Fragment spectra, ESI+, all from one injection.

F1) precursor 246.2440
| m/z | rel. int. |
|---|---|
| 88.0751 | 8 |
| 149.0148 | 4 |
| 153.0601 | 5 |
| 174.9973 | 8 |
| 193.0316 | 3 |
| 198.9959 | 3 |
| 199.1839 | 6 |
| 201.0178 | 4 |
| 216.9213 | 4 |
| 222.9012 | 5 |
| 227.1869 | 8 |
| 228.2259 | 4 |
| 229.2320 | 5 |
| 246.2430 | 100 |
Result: Tentative composition C14H32NO2+. A better scan would help confirm this. Retention time: 4.0 min.

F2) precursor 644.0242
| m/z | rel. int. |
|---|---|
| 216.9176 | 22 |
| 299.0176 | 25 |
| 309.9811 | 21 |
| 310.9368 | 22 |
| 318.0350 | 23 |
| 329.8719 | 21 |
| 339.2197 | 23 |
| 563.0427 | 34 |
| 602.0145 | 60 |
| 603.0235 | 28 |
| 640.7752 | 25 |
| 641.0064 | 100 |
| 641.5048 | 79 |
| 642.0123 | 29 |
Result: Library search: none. Formula: undetermined. Mass differences fit C2H2O to 602.0145. Retention time: 4.6 min.

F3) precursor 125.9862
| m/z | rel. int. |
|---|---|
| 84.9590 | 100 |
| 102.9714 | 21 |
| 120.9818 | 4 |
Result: Reads as calcium adduct ion (CaC3H4NO2+). Retention time: 2.4 min.

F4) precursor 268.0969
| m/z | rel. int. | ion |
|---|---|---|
| 79.0550 | 4 | C6H7+ |
| 128.0617 | 3 |  |
| 136.0556 | 4 |  |
| 165.1304 | 4 |  |
| 184.1133 | 25 | C13H14N+ |
| 185.1165 | 9 |  |
| 210.9208 | 3 |  |
| 212.1073 | 18 | C14H14NO+ |
| 212.9957 | 3 |  |
| 219.0882 | 3 |  |
| 221.9708 | 3 |  |
| 244.1967 | 3 |  |
| 258.0170 | 3 |  |
| 268.0967 | 100 | C16H14NO3+ precursor |
Result: Tentative composition C16H14NO3+. Retention time: 4.5 min.
Ranked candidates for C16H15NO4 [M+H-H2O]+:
- 30% Coumarin 343, O=C(O)c1cc2cc3c4c(c2oc1=O)CCCN4CCC3
- 70% none of these

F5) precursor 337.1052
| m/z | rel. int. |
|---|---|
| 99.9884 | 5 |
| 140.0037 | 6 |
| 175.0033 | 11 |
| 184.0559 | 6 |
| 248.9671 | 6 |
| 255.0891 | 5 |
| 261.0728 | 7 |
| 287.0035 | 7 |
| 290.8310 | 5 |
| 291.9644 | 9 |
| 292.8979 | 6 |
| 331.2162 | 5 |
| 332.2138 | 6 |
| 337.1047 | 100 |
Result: Tentative composition C18H18NaO5+. Another ion of the same compound would help confirm this. Retention time: 4.7 min.

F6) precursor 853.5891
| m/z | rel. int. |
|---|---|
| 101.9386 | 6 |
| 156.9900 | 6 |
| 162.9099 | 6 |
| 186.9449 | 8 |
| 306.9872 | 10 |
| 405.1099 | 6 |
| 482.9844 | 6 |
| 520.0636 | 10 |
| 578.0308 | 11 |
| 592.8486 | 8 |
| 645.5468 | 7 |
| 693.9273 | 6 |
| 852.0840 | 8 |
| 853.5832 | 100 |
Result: The ion is C42H86NaO15+. Another ion of the same compound would help confirm this. Retention time: 5.9 min.

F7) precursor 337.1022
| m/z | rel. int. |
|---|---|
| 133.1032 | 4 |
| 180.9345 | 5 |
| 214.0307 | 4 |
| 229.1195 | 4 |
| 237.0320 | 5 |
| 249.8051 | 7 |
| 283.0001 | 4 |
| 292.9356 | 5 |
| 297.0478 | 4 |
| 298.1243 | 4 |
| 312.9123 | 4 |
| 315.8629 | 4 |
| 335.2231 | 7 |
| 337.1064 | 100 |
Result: The ion is C18H18NaO5+. Another ion of the same compound would help confirm this. Retention time: 5.1 min.

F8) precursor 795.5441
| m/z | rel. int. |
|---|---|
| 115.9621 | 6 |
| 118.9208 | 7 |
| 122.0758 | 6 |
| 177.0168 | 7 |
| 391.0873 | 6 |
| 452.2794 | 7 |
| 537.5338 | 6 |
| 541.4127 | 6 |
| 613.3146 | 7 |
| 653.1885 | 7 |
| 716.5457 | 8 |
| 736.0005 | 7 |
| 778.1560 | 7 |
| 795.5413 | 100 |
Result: Tentative composition C39H80NaO14+. Another ion of the same compound would help confirm this. Retention time: 5.7 min.

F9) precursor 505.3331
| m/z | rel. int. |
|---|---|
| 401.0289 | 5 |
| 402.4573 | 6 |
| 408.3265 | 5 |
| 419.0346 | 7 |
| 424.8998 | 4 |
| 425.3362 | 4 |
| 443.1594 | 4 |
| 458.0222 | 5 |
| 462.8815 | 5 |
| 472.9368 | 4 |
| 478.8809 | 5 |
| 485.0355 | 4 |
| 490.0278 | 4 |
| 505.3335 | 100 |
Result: The ion is C24H50NaO9+. Another ion of the same compound would help confirm this. Retention time: 4.3 min.

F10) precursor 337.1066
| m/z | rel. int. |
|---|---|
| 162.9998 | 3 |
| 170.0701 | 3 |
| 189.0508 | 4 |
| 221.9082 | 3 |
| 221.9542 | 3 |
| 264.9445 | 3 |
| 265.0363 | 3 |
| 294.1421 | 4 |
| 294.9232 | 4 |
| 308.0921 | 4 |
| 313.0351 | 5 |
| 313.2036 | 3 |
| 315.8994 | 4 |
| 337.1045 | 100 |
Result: Tentative composition C18H18NaO5+. Another ion of the same compound would help confirm this. Retention time: 1.2 min.

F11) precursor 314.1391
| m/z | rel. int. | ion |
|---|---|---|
| 184.1125 | 10 | C13H14N+ |
| 185.1169 | 1 |  |
| 212.1073 | 7 | C14H14NO+ |
| 213.1113 | 1 |  |
| 268.0973 | 100 | C16H14NO3+ |
| 269.1008 | 16 |  |
| 270.1031 | 1 |  |
| 286.1077 | 9 | C16H16NO4+ |
| 287.1115 | 2 |  |
| 314.1388 | 6 | C18H20NO4+ precursor |
Result: Likely Coumarin 314, CCOC(=O)c1cc2cc3c4c(c2oc1=O)CCCN4CCC3 (C18H19NO4, [M+H]+). Retention time: 4.9 min.
Ranked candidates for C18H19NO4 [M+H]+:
- 90% Coumarin 314, CCOC(=O)c1cc2cc3c4c(c2oc1=O)CCCN4CCC3
- 10% none of these

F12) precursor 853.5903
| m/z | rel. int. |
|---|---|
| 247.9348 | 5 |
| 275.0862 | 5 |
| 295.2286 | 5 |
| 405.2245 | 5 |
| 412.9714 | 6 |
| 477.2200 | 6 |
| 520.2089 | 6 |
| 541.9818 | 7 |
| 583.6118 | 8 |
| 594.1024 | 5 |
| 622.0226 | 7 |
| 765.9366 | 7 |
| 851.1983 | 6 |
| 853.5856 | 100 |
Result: Tentative composition C42H86NaO15+. Another ion of the same compound would help confirm this. Retention time: 5.9 min.

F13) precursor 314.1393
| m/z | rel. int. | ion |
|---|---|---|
| 184.1123 | 13 | C13H14N+ |
| 185.1157 | 2 |  |
| 212.1073 | 11 | C14H14NO+ |
| 213.1111 | 1 |  |
| 268.0971 | 100 | C16H14NO3+ |
| 269.1006 | 17 |  |
| 270.1028 | 2 |  |
| 286.1080 | 9 | C16H16NO4+ |
| 287.1103 | 2 |  |
| 314.1382 | 4 | C18H20NO4+ precursor |
Result: Likely Coumarin 314, CCOC(=O)c1cc2cc3c4c(c2oc1=O)CCCN4CCC3 (C18H19NO4, [M+H]+). Retention time: 4.8 min.
Ranked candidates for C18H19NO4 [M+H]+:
- 89% Coumarin 314, CCOC(=O)c1cc2cc3c4c(c2oc1=O)CCCN4CCC3
- 11% none of these

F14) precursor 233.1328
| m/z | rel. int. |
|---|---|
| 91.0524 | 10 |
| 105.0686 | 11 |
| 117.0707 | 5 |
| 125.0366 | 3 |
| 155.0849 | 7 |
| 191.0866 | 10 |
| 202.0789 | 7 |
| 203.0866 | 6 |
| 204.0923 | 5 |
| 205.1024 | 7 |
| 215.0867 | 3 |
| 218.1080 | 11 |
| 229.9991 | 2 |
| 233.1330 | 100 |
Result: The ion is C18H17+. A better scan would help confirm this. Retention time: 4.0 min.

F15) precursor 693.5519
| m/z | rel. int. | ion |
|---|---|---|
| 137.1309 | 8 |  |
| 244.1070 | 9 |  |
| 254.2881 | 8 |  |
| 343.7636 | 7 |  |
| 355.8403 | 8 |  |
| 375.8292 | 7 |  |
| 436.2052 | 9 |  |
| 465.3560 | 8 |  |
| 516.5153 | 12 | C35H66NO+ |
| 550.5196 | 20 | C35H68NO3+ |
| 552.5364 | 100 | C35H70NO3+ |
| 553.5428 | 31 |  |
| 554.5447 | 13 |  |
| 674.8223 | 8 |  |
Result: Ion C37H78N2O7P+, likely [M+H]+ of C37H77N2O7P; structure open. A better scan would help confirm this. Retention time: 6.2 min.

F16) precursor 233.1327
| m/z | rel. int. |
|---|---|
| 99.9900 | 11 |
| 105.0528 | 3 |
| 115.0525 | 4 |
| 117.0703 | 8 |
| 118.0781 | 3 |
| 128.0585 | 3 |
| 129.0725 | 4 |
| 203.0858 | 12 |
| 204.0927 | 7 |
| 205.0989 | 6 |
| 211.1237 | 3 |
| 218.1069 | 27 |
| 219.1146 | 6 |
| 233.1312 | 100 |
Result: Tentative composition C18H17+. Retention time: 4.0 min.

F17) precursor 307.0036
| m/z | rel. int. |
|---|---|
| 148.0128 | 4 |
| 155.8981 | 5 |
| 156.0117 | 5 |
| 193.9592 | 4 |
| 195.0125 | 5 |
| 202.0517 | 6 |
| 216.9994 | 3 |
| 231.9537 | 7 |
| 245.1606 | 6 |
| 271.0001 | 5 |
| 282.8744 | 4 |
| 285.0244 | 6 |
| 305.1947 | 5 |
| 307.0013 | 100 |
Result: The ion is C10H9ClN4NaO2S+. Another ion of the same compound would help confirm this. Retention time: 2.5 min.

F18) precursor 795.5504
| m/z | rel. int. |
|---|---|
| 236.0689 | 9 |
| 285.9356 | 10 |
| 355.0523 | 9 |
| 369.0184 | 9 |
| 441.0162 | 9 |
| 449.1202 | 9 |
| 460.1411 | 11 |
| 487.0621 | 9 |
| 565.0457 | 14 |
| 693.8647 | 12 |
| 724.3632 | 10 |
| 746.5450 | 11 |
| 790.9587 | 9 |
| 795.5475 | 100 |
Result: Tentative composition C39H80NaO14+. Another ion of the same compound would help confirm this. Retention time: 5.6 min.

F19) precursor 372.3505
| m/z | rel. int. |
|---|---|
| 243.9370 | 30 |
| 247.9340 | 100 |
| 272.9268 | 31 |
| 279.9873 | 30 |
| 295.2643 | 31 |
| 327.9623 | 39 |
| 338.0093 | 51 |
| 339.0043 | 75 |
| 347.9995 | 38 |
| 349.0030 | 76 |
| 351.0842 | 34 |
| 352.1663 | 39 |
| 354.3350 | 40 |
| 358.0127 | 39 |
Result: Tentative composition C22H46NO3+. A better scan would help confirm this. Much of the strong signal is not assigned to this ion. Retention time: 6.1 min.

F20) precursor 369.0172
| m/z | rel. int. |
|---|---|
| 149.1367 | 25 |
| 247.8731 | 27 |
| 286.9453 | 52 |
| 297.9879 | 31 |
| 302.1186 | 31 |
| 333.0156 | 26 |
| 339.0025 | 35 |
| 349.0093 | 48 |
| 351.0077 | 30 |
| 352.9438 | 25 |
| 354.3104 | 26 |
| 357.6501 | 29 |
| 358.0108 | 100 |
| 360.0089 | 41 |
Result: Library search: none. Formula: undetermined. Mass differences fit H2O to 351.0077, HF to 349.0093. Retention time: 2.1 min.

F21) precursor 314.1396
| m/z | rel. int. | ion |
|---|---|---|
| 149.0593 | 1 |  |
| 184.1125 | 16 | C13H14N+ |
| 185.1134 | 1 |  |
| 196.1114 | 1 |  |
| 212.1069 | 11 | C14H14NO+ |
| 268.0971 | 100 | C16H14NO3+ |
| 269.0997 | 19 |  |
| 270.1016 | 2 |  |
| 286.1086 | 7 | C16H16NO4+ |
| 314.1362 | 5 | C18H20NO4+ precursor |
Result: Likely Coumarin 314, CCOC(=O)c1cc2cc3c4c(c2oc1=O)CCCN4CCC3 (C18H19NO4, [M+H]+). Retention time: 4.8 min.
Ranked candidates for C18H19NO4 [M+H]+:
- 89% Coumarin 314, CCOC(=O)c1cc2cc3c4c(c2oc1=O)CCCN4CCC3
- 11% none of these

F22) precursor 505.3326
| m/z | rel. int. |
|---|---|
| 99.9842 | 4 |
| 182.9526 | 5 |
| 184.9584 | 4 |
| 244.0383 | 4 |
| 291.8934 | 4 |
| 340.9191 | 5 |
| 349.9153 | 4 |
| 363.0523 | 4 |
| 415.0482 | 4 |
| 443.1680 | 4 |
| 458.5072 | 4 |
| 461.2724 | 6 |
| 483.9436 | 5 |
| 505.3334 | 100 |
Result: Tentative composition C24H50NaO9+. Another ion of the same compound would help confirm this. Retention time: 4.3 min.

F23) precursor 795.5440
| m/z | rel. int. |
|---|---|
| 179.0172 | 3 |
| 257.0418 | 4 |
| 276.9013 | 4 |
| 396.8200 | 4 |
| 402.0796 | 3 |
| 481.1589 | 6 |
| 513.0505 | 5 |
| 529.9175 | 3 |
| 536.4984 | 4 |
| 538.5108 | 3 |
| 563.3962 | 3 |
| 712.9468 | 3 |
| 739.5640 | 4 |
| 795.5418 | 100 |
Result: Tentative composition C39H80NaO14+. Another ion of the same compound would help confirm this. Retention time: 5.7 min.

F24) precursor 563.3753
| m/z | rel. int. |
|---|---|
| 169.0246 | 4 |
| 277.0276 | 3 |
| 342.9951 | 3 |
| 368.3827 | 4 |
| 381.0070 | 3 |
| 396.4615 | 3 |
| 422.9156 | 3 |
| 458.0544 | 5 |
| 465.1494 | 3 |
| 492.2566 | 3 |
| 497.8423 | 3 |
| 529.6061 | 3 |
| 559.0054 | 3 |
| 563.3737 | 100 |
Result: Tentative composition C27H56NaO10+. Another ion of the same compound would help confirm this. Retention time: 4.6 min.

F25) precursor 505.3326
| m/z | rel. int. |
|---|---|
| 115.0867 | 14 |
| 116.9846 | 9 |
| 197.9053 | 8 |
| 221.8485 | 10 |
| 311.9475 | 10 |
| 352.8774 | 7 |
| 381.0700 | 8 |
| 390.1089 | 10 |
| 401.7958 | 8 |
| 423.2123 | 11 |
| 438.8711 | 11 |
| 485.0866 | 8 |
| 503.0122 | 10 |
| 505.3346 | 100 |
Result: Tentative composition C24H50NaO9+. Another ion of the same compound would help confirm this. Retention time: 4.2 min.

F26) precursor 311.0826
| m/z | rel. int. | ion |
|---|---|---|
| 108.0441 | 12 | C6H6NO+ |
| 154.0582 | 5 |  |
| 155.0705 | 6 | C8H11O3+ |
| 156.0105 | 21 | C6H6NO2S+ (piece *S(=O)(=O)c1ccc(N)cc1) |
| 156.0763 | 42 | C6H10N3O2+ (piece *Nc1cc(OC)nc(OC)n1) |
| 157.0797 | 3 |  |
| 173.0545 | 3 | C6H9N2O4+ |
| 218.0156 | 4 |  |
| 219.0226 | 4 | C10H7N2O2S+ |
| 222.9413 | 3 |  |
| 227.9901 | 2 |  |
| 245.1003 | 2 |  |
| 246.1051 | 4 |  |
| 311.0811 | 100 | C12H15N4O4S+ precursor |
Result: Likely Sulfadimethoxine, COc1cc(NS(=O)(=O)c2ccc(N)cc2)nc(OC)n1 (C12H14N4O4S, [M+H]+). Likely class: Benzene and substituted derivatives. Retention time: 3.3 min.
Ranked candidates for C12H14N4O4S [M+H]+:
- 73% Sulfadimethoxine, COc1cc(NS(=O)(=O)c2ccc(N)cc2)nc(OC)n1
- 9% sulphamoprine, COc1cc(OC)nc(NS(=O)(=O)c2ccc(N)cc2)n1
- 5% Sulfadoxine, COc1ncnc(NS(=O)(=O)c2ccc(N)cc2)c1OC
- 13% none of these

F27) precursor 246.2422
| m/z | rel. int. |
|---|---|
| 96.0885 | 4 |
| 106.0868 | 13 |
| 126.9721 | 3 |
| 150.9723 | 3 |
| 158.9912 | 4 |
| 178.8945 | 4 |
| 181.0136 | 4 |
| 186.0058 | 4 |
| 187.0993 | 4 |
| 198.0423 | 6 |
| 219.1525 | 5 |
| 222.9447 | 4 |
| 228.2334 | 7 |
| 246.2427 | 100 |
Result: The ion is C14H32NO2+. Retention time: 3.9 min.

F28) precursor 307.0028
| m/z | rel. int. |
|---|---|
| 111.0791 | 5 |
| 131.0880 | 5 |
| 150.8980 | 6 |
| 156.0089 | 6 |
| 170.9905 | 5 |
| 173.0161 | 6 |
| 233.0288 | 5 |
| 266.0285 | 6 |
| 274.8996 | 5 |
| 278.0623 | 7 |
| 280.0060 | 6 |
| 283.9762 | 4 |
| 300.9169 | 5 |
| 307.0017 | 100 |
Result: The ion is C10H9ClN4NaO2S+. Another ion of the same compound would help confirm this. Retention time: 2.6 min.

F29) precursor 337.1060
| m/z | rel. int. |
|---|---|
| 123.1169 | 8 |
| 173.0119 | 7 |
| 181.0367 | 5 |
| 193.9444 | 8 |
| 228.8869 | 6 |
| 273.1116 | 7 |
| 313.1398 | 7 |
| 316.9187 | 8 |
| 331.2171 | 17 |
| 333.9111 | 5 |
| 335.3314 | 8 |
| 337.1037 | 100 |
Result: Tentative composition C18H18NaO5+. Another ion of the same compound would help confirm this. Retention time: 0.8 min.

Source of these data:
Instrument: impact
This injection: run type: standard; method: C18 reverse phase, ESI positive, Maxis Impact HD
Title: Malawi Legume Study
Keywords: Stool, metabolomics
